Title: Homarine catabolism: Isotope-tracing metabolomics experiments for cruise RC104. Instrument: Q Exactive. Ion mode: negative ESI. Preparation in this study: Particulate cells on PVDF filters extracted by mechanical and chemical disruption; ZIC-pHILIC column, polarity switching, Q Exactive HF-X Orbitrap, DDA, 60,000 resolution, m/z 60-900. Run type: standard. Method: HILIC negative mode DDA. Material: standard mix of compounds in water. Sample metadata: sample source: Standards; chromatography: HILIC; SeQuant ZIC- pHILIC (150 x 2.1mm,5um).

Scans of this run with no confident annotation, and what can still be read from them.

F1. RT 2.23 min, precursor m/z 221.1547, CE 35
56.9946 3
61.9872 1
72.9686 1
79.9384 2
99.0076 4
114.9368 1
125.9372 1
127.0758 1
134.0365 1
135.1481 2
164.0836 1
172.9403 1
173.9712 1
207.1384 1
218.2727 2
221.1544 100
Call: Ion formula probably C14H21O2-. A better scan would help confirm this.

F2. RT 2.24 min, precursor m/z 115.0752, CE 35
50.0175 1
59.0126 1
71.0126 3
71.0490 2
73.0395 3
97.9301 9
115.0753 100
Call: Losses from the precursor: C4H8 to 59.0126. Low-mass fragments fit 73.0395 C2H5N2O-, 71.0126 C3H3O2-, 59.0126 C2H3O2-.

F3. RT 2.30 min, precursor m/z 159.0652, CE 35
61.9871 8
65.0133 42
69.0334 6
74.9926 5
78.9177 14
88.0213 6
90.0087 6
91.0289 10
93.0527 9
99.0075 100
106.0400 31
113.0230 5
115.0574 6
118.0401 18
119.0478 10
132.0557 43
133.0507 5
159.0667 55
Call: Low-mass fragments fit 113.0230 C5H5O3-, 99.0075 C4H3O3-, 91.0289 C5H3N2-.

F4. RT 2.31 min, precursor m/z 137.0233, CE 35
93.0334 100 C6H5O- (loss of CO2)
137.0235 30 C7H5O3- (precursor)
Call: Tentatively Salicylic acid, O=C(O)c1ccccc1O (C7H6O3, [M-H]-).
Ranked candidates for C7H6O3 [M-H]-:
  Salicylic acid, O=C(O)c1ccccc1O: 0.52
  4-Hydroxybenzoic acid, O=C(O)c1ccc(O)cc1: 0.18
  O=C(O)C1=CC(=CO)C=C1: 0.05
  not listed: 0.25

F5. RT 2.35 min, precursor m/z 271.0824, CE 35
57.0334 3
97.0647 13 C6H9O-
101.0232 100 C4H5O3-
125.0597 7 C7H9O2-
141.0547 7 C7H9O3-
143.0705 8 C7H11O3-
169.0499 3
185.0450 2
187.0609 2
227.0924 4
271.0823 5 C12H15O7- (precursor)
Call: Ion formula probably C12H15O7-.
Ranked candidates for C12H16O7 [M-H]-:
  CC=C(O)C(=O)OCCCC(C(=O)O)=C(C)C(=O)O: 0.06
  CC1(C)OC(=O)C(=C(CCCCO)C(=O)O)C(=O)O1: 0.04
  acetyl 2-ethyl-3-oxo-2-(3-oxobutanoyloxy)butanoate, CCC(OC(=O)CC(C)=O)(C(C)=O)C(=O)OC(C)=O: 0.03
  not listed: 0.87

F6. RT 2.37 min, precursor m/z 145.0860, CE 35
57.0334 40 C3H5O- (loss of C4H8O2)
59.0491 8 C3H7O- (loss of C4H6O2)
77.0134 2
83.0128 2
85.0283 100 C4H5O2- (loss of C3H8O)
99.0076 13
100.9247 3
118.0400 16
145.0861 17 C7H13O3- (precursor)
Call: C7H13O3-; most likely C7H14O3 as [M-H]-. No structure assigned.

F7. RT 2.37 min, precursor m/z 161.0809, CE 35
55.0177 2
83.0126 100 C4H3O2- (loss of C3H10O2)
101.0233 3
115.0390 15 C5H7O3- (loss of C2H6O)
129.0547 7 C6H9O3- (loss of CH4O)
161.0812 19 C7H13O4- (precursor)
Call: Ion formula probably C7H13O4-. Another ion of the same compound would help confirm this.

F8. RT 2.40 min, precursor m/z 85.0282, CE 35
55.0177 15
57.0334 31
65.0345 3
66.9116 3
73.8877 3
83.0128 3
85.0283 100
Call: Losses from the precursor: CO to 57.0334, CH2O to 55.0177. Low-mass fragments fit 83.0128 C4H3O2-, 57.0334 C3H5O-, 55.0177 C3H3O-.
